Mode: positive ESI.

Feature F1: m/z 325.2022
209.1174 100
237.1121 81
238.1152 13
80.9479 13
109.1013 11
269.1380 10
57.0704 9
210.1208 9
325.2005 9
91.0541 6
Likely formula C18H28O5 ([M+H]+, ion C18H29O5+). A better scan would help confirm this. Observed at 5.1 min.
Peak assignments: 57.0704: C4H9+ | 91.0541: C7H7+ | 109.1013: C8H13+ | 209.1174: C12H17O3+ loss of C6H12O2 | 237.1121: C13H17O4+ loss of C5H12O | 269.1380: C14H21O5+ loss of C4H8 | 325.2005: C18H29O5+ precursor

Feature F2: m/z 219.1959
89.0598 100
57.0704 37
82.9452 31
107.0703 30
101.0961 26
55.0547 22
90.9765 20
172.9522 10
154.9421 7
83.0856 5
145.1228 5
[M+H]+ of C12H26O3, probably 1-[2-(2-butoxyethoxy)ethoxy]butane, CCCCOCCOCCOCCCC. Observed at 5.0 min.
Possible structures for C12H26O3 [M+H]+ (probability): 1-[2-(2-butoxyethoxy)ethoxy]butane, CCCCOCCOCCOCCCC (0.70) | none of these (0.30)
Peak assignments: 55.0547: C4H7+ loss of C8H20O3 | 57.0704: C4H9+ (piece *CCCC) | 83.0856: C6H11+ loss of C6H16O3 | 101.0961: C6H13O+ (piece *CCOCCCC) | 107.0703: C4H11O3+ loss of C8H16 | 145.1228: C8H17O2+ (piece *CCOCCOCCCC)

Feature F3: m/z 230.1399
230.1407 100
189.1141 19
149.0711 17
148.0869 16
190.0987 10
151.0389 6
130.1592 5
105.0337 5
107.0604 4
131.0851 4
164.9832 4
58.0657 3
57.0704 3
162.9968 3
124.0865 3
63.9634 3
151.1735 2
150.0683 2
Tentative composition C12H16N5+. A better scan would help confirm this. Observed at 5.0 min.

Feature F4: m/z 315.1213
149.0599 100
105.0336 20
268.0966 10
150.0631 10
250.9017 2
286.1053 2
Tentative composition C18H19O5+. Another ion of the same compound would help confirm this. Observed at 5.0 min.
Peak assignments: 105.0336: C7H5O+ | 149.0599: C9H9O2+ loss of C9H10O3

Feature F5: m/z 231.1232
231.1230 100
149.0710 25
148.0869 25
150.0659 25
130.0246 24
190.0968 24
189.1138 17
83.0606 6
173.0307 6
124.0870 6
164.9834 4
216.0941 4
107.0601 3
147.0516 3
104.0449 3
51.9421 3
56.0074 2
The ion is C12H15N4O+. A better scan would help confirm this. Observed at 5.1 min.
Peak assignments: 83.0606: C4H7N2+ loss of C8H8N2O | 107.0601: C6H7N2+ loss of C6H8N2O | 124.0870: C6H10N3+ loss of C6H5NO | 148.0869: C8H10N3+ loss of C4H5NO | 149.0710: C8H9N2O+ loss of C4H6N2 | 150.0659: C7H8N3O+ loss of C5H7N | 189.1138: C10H13N4+ loss of C2H2O | 190.0968: C10H12N3O+ loss of C2H3N | 231.1230: C12H15N4O+ precursor

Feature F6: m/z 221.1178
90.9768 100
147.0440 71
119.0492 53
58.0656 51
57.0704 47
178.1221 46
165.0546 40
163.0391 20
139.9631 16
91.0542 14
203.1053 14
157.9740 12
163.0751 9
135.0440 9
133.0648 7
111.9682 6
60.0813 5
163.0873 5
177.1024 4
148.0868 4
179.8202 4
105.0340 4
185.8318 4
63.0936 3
Likely formula C13H16O3 ([M+H]+, ion C13H17O3+). Observed at 5.1 min.
Possible structures for C13H16O3 [M+H]+ (probability): 3-(4-butoxyphenyl)prop-2-enoic acid, CCCCOc1ccc(C=CC(=O)O)cc1 (0.09) | 3-[4-(2-methylpropoxy)phenyl]prop-2-enoic acid, CC(C)COc1ccc(C=CC(=O)O)cc1 (0.07) | 3-(3-tert-butyl-4-hydroxyphenyl)prop-2-enoic acid, CC(C)(C)c1cc(C=CC(=O)O)ccc1O (0.03) | none of these (0.81)
Peak assignments: 57.0704: C4H9+ loss of C9H8O3 | 91.0542: C7H7+ loss of C6H10O3 | 119.0492: C8H7O+ loss of C5H10O2 | 133.0648: C9H9O+ loss of C4H8O2 | 135.0440: C8H7O2+ loss of C5H10O | 147.0440: C9H7O2+ loss of C4H10O | 163.0391: C9H7O3+ loss of C4H10 | 163.0751: C10H11O2+ loss of C3H6O | 165.0546: C9H9O3+ loss of C4H8

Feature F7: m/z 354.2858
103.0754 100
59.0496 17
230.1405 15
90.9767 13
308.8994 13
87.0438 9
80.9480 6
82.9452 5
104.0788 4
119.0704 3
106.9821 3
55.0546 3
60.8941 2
Likely formula C17H36O6 ([M+NH4]+, ion C17H40NO6+). Class: Organooxygen compounds. Observed at 5.0 min.
Possible structures for C17H36O6 [M+NH4]+ (probability): CCCCCCOCCOCCOCCOCCOCCOC (0.15) | none of these (0.85)
Peak assignments: 59.0496: C3H7O+ | 87.0438: C4H7O2+ | 103.0754: C5H11O2+

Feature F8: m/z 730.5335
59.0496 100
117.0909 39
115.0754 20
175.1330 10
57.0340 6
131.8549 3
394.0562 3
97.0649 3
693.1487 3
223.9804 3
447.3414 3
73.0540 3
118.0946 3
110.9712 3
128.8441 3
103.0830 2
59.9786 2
Tentative composition C36H76NO13+. Observed at 5.1 min.
Possible structures for C36H72O13 [M+NH4]+ (probability): CC(O)COC(C)COC(C)COC(C)COC(C)COC(C)COC(C)COC(C)COC(C)COC(C)COC(C)COCC1CO1 (in silico) (0.12) | none of these (0.88)
Peak assignments: 57.0340: C3H5O+ | 59.0496: C3H7O+ | 115.0754: C6H11O2+ | 117.0909: C6H13O2+ | 175.1330: C9H19O3+

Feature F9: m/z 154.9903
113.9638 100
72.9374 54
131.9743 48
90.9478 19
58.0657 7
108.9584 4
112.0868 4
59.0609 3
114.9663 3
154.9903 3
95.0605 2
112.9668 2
Reads as inorganic or metal-containing ion. Observed at 4.9 min.

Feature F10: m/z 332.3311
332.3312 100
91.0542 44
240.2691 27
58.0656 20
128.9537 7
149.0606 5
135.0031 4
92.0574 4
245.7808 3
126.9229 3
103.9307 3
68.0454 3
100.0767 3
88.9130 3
[M]+ of C23H42N; probably Benzyl-dimethyl-tetradecylammonium, CCCCCCCCCCCCCC[N+](C)(C)Cc1ccccc1 or a near isomer. A better scan would help confirm this. Observed at 5.0 min.
Possible structures for C23H42N [M]+ (probability): Benzyl-dimethyl-tetradecylammonium, CCCCCCCCCCCCCC[N+](C)(C)Cc1ccccc1 (0.85) | none of these (0.15)
Peak assignments: 58.0656: C3H8N+ | 91.0542: C7H7+ | 240.2691: C16H34N+ loss of C7H8 | 332.3312: C23H42N+ precursor

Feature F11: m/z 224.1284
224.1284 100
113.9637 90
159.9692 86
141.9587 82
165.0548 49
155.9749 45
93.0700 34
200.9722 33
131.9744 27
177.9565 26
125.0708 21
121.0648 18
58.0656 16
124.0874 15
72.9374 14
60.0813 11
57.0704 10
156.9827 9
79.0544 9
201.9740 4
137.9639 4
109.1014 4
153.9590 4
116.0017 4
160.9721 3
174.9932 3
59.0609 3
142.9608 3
The ion is C12H18NO3+. A better scan would help confirm this. Some main peaks are unassigned, so the spectrum may be mixed. Observed at 5.0 min.

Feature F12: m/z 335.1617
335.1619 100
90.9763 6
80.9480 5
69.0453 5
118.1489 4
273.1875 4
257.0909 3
Tentative composition C20H24NaO3+. Another ion of the same compound would help confirm this. Observed at 4.9 min.

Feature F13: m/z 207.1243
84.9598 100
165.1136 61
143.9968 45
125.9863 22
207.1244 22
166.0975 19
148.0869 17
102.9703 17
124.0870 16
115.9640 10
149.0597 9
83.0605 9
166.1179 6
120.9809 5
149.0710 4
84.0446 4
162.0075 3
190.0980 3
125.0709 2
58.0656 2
The ion is C10H15N4O+. A better scan would help confirm this. Some main peaks are unassigned, so the spectrum may be mixed. Observed at 5.0 min.

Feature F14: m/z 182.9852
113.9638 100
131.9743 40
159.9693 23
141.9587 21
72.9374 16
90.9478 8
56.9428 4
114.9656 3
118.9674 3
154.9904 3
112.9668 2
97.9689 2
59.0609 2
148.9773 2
Reads as inorganic or metal-containing ion. Observed at 5.1 min.

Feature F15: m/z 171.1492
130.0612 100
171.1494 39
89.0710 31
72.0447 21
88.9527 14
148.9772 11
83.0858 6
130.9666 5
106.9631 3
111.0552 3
Likely formula C9H18N2O ([M+H]+, ion C9H19N2O+). Some main peaks are unassigned, so the spectrum may be mixed. Observed at 4.9 min.

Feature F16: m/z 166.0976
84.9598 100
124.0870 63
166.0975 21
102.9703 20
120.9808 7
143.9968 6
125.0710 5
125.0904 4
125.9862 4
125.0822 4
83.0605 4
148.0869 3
Likely formula C8H11N3O ([M+H]+, ion C8H12N3O+). Some main peaks are unassigned, so the spectrum may be mixed. Observed at 4.9 min.

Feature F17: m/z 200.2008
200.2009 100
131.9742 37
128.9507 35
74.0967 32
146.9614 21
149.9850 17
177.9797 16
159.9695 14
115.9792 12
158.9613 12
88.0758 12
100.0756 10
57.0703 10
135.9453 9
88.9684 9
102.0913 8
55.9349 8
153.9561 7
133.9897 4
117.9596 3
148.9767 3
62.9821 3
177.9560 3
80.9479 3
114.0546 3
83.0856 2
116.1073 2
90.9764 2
The ion is C12H26NO+. A better scan would help confirm this. Some main peaks are unassigned, so the spectrum may be mixed. Observed at 5.1 min.

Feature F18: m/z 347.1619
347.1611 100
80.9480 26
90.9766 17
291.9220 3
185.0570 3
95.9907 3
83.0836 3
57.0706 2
Tentative composition C18H28KO4+. Another ion of the same compound would help confirm this. Observed at 5.0 min.

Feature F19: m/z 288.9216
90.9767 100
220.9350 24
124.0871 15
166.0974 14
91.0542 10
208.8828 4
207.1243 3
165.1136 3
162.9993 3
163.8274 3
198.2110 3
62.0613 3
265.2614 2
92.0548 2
Reads as inorganic or metal-containing ion. Observed at 5.1 min.

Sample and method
MS platform: Q Exactive
Study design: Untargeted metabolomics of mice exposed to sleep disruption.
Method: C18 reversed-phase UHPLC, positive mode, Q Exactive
Run type: blank
Project: ONR MouseStudy
